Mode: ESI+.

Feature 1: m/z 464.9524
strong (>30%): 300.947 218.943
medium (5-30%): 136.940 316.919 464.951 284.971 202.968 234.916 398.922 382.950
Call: Likely inorganic or metal-containing ion. Eluted at 0.4 min.

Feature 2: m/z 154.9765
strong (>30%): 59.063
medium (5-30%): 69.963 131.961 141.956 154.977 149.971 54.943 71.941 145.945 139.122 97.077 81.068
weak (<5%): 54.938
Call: Likely inorganic or metal-containing ion. Eluted at 0.2 min.

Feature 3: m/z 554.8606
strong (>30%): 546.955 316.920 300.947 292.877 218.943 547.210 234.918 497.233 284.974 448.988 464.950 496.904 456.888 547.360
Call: Likely inorganic or metal-containing ion. Eluted at 0.5 min.

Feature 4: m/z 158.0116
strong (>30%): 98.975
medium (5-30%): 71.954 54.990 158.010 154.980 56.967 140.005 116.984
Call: Likely inorganic or metal-containing ion. Eluted at 0.2 min.

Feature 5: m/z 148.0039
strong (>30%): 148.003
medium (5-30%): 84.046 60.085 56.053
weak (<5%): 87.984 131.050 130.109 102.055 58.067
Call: Tentative composition C2H7NNaO3S+. A better scan would help confirm this. Eluted at 0.4 min.

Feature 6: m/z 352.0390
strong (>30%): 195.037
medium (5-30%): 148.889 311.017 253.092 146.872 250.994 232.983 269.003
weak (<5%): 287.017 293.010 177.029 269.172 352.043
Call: Tentative formulas, best first: C9H16NNaO10P+ 0.30. Eluted at 0.2 min.

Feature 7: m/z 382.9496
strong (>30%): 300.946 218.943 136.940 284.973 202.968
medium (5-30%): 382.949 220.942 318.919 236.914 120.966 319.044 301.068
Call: Likely inorganic or metal-containing ion. Eluted at 0.4 min.

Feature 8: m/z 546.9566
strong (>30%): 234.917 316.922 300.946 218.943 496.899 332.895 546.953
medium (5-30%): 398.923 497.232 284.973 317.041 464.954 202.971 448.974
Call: Likely inorganic or metal-containing ion. Eluted at 0.5 min.

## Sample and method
Species: Rattus norvegicus
Preparation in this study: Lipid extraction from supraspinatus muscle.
This injection: time: 10 days after surgery; material: supraspinatus muscle; setting: left shoulder; health: rotator cuff tear
Study: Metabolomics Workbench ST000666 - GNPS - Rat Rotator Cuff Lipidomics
